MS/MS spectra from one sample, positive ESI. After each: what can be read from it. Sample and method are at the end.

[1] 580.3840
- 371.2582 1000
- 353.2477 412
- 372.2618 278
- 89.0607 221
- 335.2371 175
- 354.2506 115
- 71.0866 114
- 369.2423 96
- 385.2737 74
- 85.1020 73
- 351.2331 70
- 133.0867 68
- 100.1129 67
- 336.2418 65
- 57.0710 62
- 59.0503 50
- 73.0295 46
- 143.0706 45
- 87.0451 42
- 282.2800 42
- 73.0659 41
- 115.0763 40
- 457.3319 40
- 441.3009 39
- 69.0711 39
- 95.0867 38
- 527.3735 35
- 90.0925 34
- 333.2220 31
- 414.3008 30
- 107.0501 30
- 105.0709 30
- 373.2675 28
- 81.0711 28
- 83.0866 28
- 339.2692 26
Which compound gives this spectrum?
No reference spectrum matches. No confident formula. Low-mass fragments fit 100.1129 C6H14N+, 89.0607 C4H9O2+, 85.1020 C6H13+, 71.0866 C5H11+, 59.0503 C3H7O+, 57.0710 C4H9+. tR 917 s.

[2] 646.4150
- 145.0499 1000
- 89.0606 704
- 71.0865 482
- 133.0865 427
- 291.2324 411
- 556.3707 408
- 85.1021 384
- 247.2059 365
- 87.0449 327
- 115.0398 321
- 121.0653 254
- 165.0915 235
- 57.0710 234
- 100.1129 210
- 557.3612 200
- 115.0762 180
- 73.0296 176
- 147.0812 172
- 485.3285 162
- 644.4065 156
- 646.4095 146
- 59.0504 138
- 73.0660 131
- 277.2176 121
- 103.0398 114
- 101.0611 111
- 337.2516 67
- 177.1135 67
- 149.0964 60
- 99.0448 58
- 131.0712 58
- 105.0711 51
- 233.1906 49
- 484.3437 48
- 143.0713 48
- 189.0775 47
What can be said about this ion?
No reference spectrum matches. No confident formula. Low-mass fragments fit 131.0712 C6H11O3+, 115.0762 C6H11O2+, 115.0398 C5H7O3+, 105.0711 C8H9+, 103.0398 C4H7O3+, 101.0611 C5H9O2+, 100.1129 C6H14N+, 99.0448 C5H7O2+, 89.0606 C4H9O2+, 87.0449 C4H7O2+, 85.1021 C6H13+, 73.0660 C4H9O+, 73.0296 C3H5O2+, 71.0865 C5H11+, 59.0504 C3H7O+, 57.0710 C4H9+. tR 918 s.

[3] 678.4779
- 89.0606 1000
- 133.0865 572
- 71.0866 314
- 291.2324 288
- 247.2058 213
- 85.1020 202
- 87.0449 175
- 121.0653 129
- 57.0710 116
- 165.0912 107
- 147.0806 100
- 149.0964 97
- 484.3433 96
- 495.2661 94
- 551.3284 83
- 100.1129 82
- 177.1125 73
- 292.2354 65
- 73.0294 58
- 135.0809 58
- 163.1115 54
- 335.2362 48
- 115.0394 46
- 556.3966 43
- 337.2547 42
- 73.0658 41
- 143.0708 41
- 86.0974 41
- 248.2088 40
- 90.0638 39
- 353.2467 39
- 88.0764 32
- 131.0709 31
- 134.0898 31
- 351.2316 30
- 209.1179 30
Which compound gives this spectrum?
[M+NH4]+ of C35H64O11; a weak lead is CC(C)CCCCCCc1ccc(OCCOCCOCCOCCOCCOCCOCCOCCOCCOCCO)cc1 or something close to it. (p = 0.52). tR 917 s.
Peaks:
- 57.0710 = C4H9+
- 71.0866 = C5H11+
- 73.0294 = C3H5O2+
- 73.0658 = C4H9O+
- 85.1020 = C6H13+
- 87.0449 = C4H7O2+
- 89.0606 = C4H9O2+
- 115.0394 = C5H7O3+
- 121.0653 = C8H9O+
- 133.0865 = C6H13O3+
- 135.0809 = C9H11O+
- 147.0806 = C10H11O+
- 149.0964 = C10H13O+
- 163.1115 = C11H15O+
- 165.0912 = C10H13O2+
- 177.1125 = C8H17O4+
- 247.2058 = C17H27O+
- 291.2324 = C19H31O2+
- 335.2362 = C24H31O+
- 337.2547 = C24H33O+
Ranked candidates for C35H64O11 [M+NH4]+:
- CCCCCCCCCc1ccc(OCCOCCOCCOCCOCCOCCOCCOCCOCCOCCO)cc1: 29%
- CCCCCCC(C)(C)c1ccc(OCCOCCOCCOCCOCCOCCOCCOCCOCCOCCO)cc1: 14%
- CC(C)C(C)CC(C)(C)c1ccc(OCCOCCOCCOCCOCCOCCOCCOCCOCCOCCO)cc1: 6%
- CC(C)CCCCCCc1ccc(OCCOCCOCCOCCOCCOCCOCCOCCOCCOCCO)cc1: 3%
- not listed: 48%

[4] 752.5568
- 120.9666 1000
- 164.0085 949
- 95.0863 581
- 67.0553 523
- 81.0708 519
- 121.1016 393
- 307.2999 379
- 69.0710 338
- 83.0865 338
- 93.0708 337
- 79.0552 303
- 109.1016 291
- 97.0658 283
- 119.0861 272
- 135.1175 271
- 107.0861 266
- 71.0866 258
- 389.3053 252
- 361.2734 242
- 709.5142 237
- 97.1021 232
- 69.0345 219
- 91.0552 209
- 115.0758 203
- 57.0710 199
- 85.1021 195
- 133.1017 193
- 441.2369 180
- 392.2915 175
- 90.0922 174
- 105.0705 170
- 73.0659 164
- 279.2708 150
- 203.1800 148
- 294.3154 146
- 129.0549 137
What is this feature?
Tentative composition C43H79NO7P+. This scan alone may not settle the call. (p = 0.90). tR 917 s.
Peaks:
- 57.0710 = C4H9+
- 67.0553 = C5H7+
- 69.0345 = C4H5O+
- 69.0710 = C5H9+
- 71.0866 = C5H11+
- 73.0659 = C4H9O+
- 79.0552 = C6H7+
- 81.0708 = C6H9+
- 83.0865 = C6H11+
- 85.1021 = C6H13+
- 90.0922 = C4H12NO+
- 91.0552 = C7H7+
- 93.0708 = C7H9+
- 95.0863 = C7H11+
- 97.0658 = C6H9O+
- 97.1021 = C7H13+
- 105.0705 = C8H9+
- 107.0861 = C8H11+
- 109.1016 = C8H13+
- 115.0758 = C6H11O2+
- 119.0861 = C9H11+
- 121.1016 = C9H13+
- 129.0549 = C6H9O3+
- 133.1017 = C10H13+
- 135.1175 = C10H15+
- 203.1800 = C15H23+
- 279.2708 = C19H35O+
- 294.3154 = C20H40N+
- 307.2999 = C21H39O+
- 361.2734 = C23H37O3+
- 389.3053 = C25H41O3+
- 392.2915 = C20H43NO4P+

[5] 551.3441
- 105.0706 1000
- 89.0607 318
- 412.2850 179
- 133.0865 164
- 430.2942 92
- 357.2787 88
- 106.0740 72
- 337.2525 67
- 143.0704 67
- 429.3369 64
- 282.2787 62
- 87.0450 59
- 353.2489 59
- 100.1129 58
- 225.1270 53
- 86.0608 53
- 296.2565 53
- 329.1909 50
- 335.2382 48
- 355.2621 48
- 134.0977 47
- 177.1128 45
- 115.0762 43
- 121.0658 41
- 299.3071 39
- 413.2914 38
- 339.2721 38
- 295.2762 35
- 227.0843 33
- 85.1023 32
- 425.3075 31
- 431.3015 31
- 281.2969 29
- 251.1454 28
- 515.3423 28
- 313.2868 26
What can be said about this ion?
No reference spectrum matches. No confident formula. Low-mass fragments fit 105.0706 C8H9+, 100.1129 C6H14N+, 89.0607 C4H9O2+, 87.0450 C4H7O2+, 86.0608 C4H8NO+. tR 918 s.

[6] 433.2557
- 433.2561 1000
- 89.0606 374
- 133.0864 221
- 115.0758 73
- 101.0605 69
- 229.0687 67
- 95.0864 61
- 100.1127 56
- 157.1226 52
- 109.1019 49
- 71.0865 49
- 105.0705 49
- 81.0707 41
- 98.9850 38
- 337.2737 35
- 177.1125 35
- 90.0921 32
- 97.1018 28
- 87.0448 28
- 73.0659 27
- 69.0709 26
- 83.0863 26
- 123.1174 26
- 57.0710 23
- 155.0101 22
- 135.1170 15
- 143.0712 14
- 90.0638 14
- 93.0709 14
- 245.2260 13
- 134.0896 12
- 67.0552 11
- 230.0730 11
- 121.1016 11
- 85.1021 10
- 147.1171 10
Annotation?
Likely formula C23H38O6 ([M+Na]+, ion C23H38NaO6+). Another ion of the same compound would help confirm this. (p = 0.71). tR 916 s.
Peaks:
- 57.0710 = C4H9+
- 69.0709 = C5H9+
- 71.0865 = C5H11+
- 73.0659 = C4H9O+
- 81.0707 = C6H9+
- 83.0863 = C6H11+
- 87.0448 = C4H7O2+
- 95.0864 = C7H11+
- 97.1018 = C7H13+
- 101.0605 = C5H9O2+
- 105.0705 = C8H9+
- 109.1019 = C8H13+
- 115.0758 = C6H11O2+
- 123.1174 = C9H15+
- 157.1226 = C9H17O2+
- 229.0687 = C8H14NaO6+
- 433.2561 = C23H38NaO6+ precursor

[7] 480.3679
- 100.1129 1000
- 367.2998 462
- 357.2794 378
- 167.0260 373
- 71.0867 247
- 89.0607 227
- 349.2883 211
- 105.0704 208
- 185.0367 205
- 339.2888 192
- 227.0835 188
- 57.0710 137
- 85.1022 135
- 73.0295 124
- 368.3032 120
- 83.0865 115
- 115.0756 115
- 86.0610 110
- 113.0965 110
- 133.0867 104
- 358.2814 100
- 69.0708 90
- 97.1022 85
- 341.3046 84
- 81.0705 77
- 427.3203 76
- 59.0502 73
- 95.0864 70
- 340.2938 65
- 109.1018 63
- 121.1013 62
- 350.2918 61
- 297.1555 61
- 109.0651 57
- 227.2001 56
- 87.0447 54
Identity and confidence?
Tentative composition C28H50NO5+. (p = 0.54). tR 918 s.
Peaks:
- 57.0710 = C4H9+
- 59.0502 = C3H7O+
- 69.0708 = C5H9+
- 71.0867 = C5H11+
- 73.0295 = C3H5O2+
- 81.0705 = C6H9+
- 83.0865 = C6H11+
- 85.1022 = C6H13+
- 86.0610 = C4H8NO+
- 87.0447 = C4H7O2+
- 95.0864 = C7H11+
- 97.1022 = C7H13+
- 100.1129 = C6H14N+
- 105.0704 = C8H9+
- 109.0651 = C7H9O+
- 109.1018 = C8H13+
- 113.0965 = C7H13O+
- 115.0756 = C6H11O2+
- 121.1013 = C9H13+
- 227.2001 = C14H27O2+
- 339.2888 = C21H39O3+
- 341.3046 = C21H41O3+
- 349.2883 = C26H37+
- 367.2998 = C26H39O+
- 427.3203 = C28H43O3+ (2 H2O + NH3 lost)

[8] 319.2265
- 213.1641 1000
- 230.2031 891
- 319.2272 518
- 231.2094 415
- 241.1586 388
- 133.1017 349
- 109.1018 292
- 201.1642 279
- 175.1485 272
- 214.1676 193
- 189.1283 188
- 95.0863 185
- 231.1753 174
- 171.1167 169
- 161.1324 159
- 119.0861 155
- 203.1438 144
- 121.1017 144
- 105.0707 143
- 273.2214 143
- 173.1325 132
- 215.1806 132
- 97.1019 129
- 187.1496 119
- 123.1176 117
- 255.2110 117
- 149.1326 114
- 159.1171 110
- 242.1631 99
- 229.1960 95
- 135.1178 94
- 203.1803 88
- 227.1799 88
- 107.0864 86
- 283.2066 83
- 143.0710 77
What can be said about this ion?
Likely formula C20H30O3 ([M+H]+, ion C20H31O3+). (p = 0.78). tR 919 s.
Peaks:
- 95.0863 = C7H11+
- 97.1019 = C7H13+
- 105.0707 = C8H9+
- 107.0864 = C8H11+
- 109.1018 = C8H13+
- 119.0861 = C9H11+
- 121.1017 = C9H13+
- 123.1176 = C9H15+
- 133.1017 = C10H13+
- 135.1178 = C10H15+
- 149.1326 = C11H17+
- 159.1171 = C12H15+
- 161.1324 = C12H17+
- 171.1167 = C13H15+
- 173.1325 = C13H17+
- 175.1485 = C13H19+
- 187.1496 = C14H19+
- 189.1283 = C13H17O+
- 201.1642 = C15H21+
- 203.1438 = C14H19O+
- 203.1803 = C15H23+
- 213.1641 = C16H21+
- 215.1806 = C16H23+
- 227.1799 = C17H23+ (C3H8O3 lost)
- 229.1960 = C17H25+ (C3H6O3 lost)
- 230.2031 = C17H26+•
- 231.1753 = C16H23O+ (C4H8O2 lost)
- 241.1586 = C17H21O+ (C3H10O2 lost)
- 255.2110 = C19H27+ (CH2O2 + H2O lost)
- 273.2214 = C19H29O+ (CH2O2 lost)
- 283.2066 = C20H27O+ (2 H2O lost)
- 319.2272 = C20H31O3+ precursor

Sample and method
Sample origin: Fusarium fujikuroi
Acquired on: Q Exactive
Medium: high-nitrogen ICI medium (60 mM NH4NO3)
Material: culture extract
Treatment: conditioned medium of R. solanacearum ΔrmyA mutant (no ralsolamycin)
Title: Fusarium
Keywords: Co-Culture 10% ICI 100% ICI
Repository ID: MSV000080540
